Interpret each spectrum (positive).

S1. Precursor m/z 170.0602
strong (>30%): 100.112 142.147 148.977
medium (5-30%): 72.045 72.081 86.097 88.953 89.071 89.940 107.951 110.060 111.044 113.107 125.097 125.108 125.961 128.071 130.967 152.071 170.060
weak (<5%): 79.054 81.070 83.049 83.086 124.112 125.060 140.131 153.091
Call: The ion is C11H8NO+. Another ion of the same compound would help confirm this. Some main peaks are unassigned, so the spectrum may be mixed. Retention time: 1.1 min.

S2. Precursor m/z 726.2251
strong (>30%): 163.039 [C9H7O3+] 283.060 [C16H11O5+] 325.071 [C18H13O6+]
medium (5-30%): 70.066 111.044 [C6H7O2+] 137.024 [C7H5O3+] 139.039 [C7H7O3+] 147.044 [C9H7O2+] 157.913 161.060 [C10H9O2+] 164.042 217.071 [C9H13O6+] 231.938 233.045 [C12H9O5+] 255.065 [C15H11O4+] 284.064 301.071 [C16H13O6+] 326.075 343.081 [C18H15O7+] 471.088 517.136 [C25H25O12+] 525.627 611.941 636.920
weak (<5%): 62.891 177.883 224.777 443.078
Call: Ion formula probably C32H40NO18+. Confidence 0.62. Retention time: 2.3 min.

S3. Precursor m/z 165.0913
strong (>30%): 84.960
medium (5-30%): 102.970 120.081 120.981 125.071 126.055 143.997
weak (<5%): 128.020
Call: Ion formula probably C10H13O2+. The call may need more than this one scan. Some main peaks are unassigned, so the spectrum may be mixed. Retention time: 1.4 min.

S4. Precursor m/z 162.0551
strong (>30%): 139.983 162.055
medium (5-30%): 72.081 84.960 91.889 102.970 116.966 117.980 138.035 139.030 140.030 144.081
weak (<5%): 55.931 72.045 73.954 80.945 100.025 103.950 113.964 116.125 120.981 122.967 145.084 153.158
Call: Ion formula probably C9H8NO2+. Some main peaks are unassigned, so the spectrum may be mixed. Retention time: 2.4 min.

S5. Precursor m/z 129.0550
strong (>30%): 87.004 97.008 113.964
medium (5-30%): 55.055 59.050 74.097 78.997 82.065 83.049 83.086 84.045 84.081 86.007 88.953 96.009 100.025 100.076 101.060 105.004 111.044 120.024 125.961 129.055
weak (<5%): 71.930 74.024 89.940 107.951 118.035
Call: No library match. No confident formula. Small ions: 111.044 C6H7O2+, 101.060 C5H9O2+, 84.045 C4H6NO+, 83.049 C5H7O+, 59.050 C3H7O+, 55.055 C4H7+. Retention time: 2.7 min.

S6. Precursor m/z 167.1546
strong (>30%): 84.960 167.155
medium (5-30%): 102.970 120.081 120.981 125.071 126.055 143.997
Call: Ion formula probably C10H19N2+. The call may need more than this one scan. Some main peaks are unassigned, so the spectrum may be mixed. Retention time: 1.0 min.

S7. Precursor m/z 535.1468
strong (>30%): 137.024 [C7H5O3+] 283.060 [C16H11O5+] 325.071 [C18H13O6+]
medium (5-30%): 70.066 86.097 138.027 146.867 163.039 [C9H7O3+] 167.082 215.034 [C12H7O4+] 255.066 [C15H11O4+] 261.054 265.050 [C16H9O4+] 284.064 301.071 [C16H13O6+] 326.075 359.801
weak (<5%): 60.907 61.941 63.974 65.916 287.021
Call: Ion formula probably C25H27O13+. A better scan would help confirm this. Confidence 0.71. Retention time: 2.3 min.

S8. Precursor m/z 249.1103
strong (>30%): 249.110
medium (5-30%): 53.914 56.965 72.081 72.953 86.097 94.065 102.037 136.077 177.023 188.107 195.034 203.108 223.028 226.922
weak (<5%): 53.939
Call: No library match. No confident formula. Small ions: 94.065 C6H8N+, 86.097 C5H12N+, 72.081 C4H10N+. Retention time: 2.5 min.

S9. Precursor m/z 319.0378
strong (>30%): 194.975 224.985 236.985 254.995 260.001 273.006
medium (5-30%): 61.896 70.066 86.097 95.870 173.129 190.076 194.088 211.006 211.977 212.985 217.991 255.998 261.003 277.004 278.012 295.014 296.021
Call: Likely iron adduct ion: FeC13H15N2O4+. Confidence 0.82. Retention time: 1.9 min.

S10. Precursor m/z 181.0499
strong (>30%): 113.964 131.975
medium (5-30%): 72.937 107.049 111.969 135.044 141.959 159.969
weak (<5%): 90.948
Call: The ion is C9H9O4+. A better scan would help confirm this. Some main peaks are unassigned, so the spectrum may be mixed. Retention time: 1.9 min.

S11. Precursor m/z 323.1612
strong (>30%): 164.071 [C9H10NO2+] 182.082 [C9H12NO3+]
medium (5-30%): 86.096 [C5H12N+] 91.890 96.044 [C5H6NO+] 120.081 [C8H10N+] 124.076 [C7H10NO+] 136.076 [C8H10NO+] 165.074 166.086 [C9H12NO2+] 183.085
weak (<5%): 146.872 155.071 [C8H11O3+]
Call: Ion formula probably C16H23N2O5+. Confidence 0.51. Retention time: 2.7 min.

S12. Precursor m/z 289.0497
strong (>30%): 261.055 [C17H9O3+]
medium (5-30%): 74.060 84.960 86.097 90.977 91.889 143.118 174.023 189.124 215.049 217.065 [C16H9O+] 235.076 243.044 262.058 279.065
weak (<5%): 56.965 159.076 192.034
Call: Ion formula probably C18H9O4+. Confidence 0.58. Retention time: 1.0 min.

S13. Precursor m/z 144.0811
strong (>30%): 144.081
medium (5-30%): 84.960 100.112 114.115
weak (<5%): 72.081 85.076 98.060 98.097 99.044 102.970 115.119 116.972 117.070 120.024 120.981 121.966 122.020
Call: Ion formula probably C10H10N+. Another ion of the same compound would help confirm this. Retention time: 1.4 min.

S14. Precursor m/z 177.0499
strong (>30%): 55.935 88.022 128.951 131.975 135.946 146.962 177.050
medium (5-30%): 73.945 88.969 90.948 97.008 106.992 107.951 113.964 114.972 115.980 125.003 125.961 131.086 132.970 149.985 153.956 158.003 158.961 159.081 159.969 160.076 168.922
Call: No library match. No confident formula. Retention time: 2.0 min.

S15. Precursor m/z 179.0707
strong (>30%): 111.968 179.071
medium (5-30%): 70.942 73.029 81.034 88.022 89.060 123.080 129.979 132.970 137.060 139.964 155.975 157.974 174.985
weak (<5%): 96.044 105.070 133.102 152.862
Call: The ion is C10H11O3+. May be an in-source fragment. Retention time: 2.4 min.

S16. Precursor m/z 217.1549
strong (>30%): 86.097 [C5H12N+] 146.118 [C7H16NO2+]
medium (5-30%): 66.096 80.948 84.960 91.889 132.081 [C9H10N+] 138.056 144.081 145.102 147.121 155.070 157.134 [C8H17N2O+] 172.952 176.972 177.051 184.118
weak (<5%): 56.965 67.055 [C5H7+] 97.932 130.967
Call: C10H21N2O3+; most likely C10H20N2O3 as [M+H]+. No structure assigned. A better scan would help confirm this. Confidence 0.92. Retention time: 2.0 min.

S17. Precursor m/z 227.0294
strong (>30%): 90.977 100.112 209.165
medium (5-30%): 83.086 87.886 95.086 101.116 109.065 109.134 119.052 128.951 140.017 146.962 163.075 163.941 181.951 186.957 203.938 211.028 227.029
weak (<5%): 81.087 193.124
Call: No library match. No confident formula. Retention time: 1.9 min.

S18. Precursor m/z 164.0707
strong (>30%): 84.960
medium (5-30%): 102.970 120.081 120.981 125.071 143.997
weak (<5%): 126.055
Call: Likely calcium adduct ion: CaC3H14N3O2+. Confidence 0.65. Retention time: 1.4 min.

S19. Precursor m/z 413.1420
strong (>30%): 136.062 [C5H6N5+ protonated adenine] 162.041 [C6H4N5O+] 281.100 [C10H13N6O4+ from *n1cnc2c(NC(=O)NC(C(=O)O)C(C)O)ncnc21]
medium (5-30%): 70.065 [C4H8N+] 83.992 86.097 [C5H12N+] 120.066 [C4H10NO3+ from *NC(C(=O)O)C(C)O] 120.081 [C8H10N+] 144.183 155.800 174.053 174.836 186.982 188.100 238.028 384.157
weak (<5%): 70.976
Call: Likely N6-Threonylcarbamoyladenosine, CC(O)C(NC(=O)Nc1ncnc2c1ncn2C1OC(CO)C(O)C1O)C(=O)O (C15H20N6O8, [M+H]+). Confidence 0.73. Retention time: 2.1 min.
Chance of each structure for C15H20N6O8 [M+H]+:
  N6-Threonylcarbamoyladenosine, CC(O)C(NC(=O)Nc1ncnc2c1ncn2C1OC(CO)C(O)C1O)C(=O)O, p=0.73
  something else, p=0.27

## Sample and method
Source: Homo sapiens
Acquired on: Q Exactive
Preparation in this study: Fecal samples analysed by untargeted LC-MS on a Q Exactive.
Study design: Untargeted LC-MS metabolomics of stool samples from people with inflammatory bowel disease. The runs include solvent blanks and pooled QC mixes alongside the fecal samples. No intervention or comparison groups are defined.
Clinical group: inflammatory bowel disease
Material: feces
Study: IBD Stool Samples Metabolomics
